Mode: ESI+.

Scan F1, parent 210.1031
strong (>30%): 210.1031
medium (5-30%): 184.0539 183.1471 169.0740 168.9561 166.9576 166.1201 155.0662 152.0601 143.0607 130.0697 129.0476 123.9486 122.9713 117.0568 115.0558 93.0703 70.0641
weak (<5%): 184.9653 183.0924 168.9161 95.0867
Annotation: Ion formula C13H12N3+; adduct and structure open. This scan alone may not settle the call. Observed at 705 s.

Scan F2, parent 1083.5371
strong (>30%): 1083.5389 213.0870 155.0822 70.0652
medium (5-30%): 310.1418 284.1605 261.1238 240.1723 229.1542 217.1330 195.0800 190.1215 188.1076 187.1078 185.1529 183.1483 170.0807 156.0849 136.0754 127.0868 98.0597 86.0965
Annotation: Low-mass fragments fit 155.0822 C7H11N2O2+, 127.0868 C6H11N2O+, 86.0965 C5H12N+, 70.0652 C4H8N+. Observed at 706 s.

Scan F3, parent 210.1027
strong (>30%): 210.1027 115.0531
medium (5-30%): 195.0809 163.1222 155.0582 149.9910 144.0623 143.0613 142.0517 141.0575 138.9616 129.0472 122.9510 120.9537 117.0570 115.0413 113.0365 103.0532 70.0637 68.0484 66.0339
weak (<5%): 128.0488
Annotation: Ion formula probably C13H12N3+. Observed at 706 s.

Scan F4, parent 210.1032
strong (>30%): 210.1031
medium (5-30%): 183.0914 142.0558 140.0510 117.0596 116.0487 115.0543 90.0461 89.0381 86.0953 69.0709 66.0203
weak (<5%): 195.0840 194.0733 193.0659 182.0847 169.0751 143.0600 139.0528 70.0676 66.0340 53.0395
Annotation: Ion formula C13H12N3+; adduct and structure open. This scan alone may not settle the call. Observed at 706 s.

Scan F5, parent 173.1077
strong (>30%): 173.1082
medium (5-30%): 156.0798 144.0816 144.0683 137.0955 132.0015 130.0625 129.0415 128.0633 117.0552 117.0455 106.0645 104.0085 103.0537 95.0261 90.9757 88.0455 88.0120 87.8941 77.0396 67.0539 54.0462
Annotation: Ion formula probably C11H13N2+. Observed at 706 s.

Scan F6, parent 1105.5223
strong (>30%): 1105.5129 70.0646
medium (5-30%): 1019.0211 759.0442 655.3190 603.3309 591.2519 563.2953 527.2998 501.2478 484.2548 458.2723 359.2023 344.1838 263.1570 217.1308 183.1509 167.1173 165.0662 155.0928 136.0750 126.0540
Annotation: Low-mass fragments fit 155.0928 C6H11N4O+, 70.0646 C4H8N+. Observed at 706 s.

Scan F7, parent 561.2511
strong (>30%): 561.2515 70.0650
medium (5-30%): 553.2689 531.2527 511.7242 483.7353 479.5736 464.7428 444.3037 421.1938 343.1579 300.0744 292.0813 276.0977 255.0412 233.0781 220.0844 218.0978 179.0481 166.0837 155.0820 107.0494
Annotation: Low-mass fragments fit 155.0820 C7H11N2O2+, 107.0494 C7H7O+, 70.0650 C4H8N+. Observed at 706 s.

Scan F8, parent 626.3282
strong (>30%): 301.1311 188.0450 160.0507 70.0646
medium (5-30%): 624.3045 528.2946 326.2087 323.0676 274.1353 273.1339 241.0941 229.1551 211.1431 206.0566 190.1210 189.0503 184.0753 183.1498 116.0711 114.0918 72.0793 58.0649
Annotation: Ion formula probably C31H44N7O7+. This scan alone may not settle the call. Observed at 707 s.
Peak formulas, by exact mass: 241.0941 C9H13N4O4+; 229.1551 C11H21N2O3+; 211.1431 C9H17N5O+•; 206.0566 C9H8N3O3+; 188.0450 C9H6N3O2+; 184.0753 C12H10NO+; 183.1498 C10H19N2O+; 160.0507 C8H6N3O+; 116.0711 C5H10NO2+; 114.0918 C6H12NO+; 70.0646 C4H8N+; 58.0649 C3H8N+

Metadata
Organism or sample type: Pseudomonas aeruginosa
Instrument: timsTOF Pro
Study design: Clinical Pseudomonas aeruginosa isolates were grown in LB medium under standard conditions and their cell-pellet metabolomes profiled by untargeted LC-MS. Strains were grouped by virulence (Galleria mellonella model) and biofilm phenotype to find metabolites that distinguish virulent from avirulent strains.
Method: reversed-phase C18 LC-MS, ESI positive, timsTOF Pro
Time: grown to OD600 about 2
Strain: isolate CH4528
Medium: LB medium
Material: bacterial cell pellet
Extract: methanol
Project: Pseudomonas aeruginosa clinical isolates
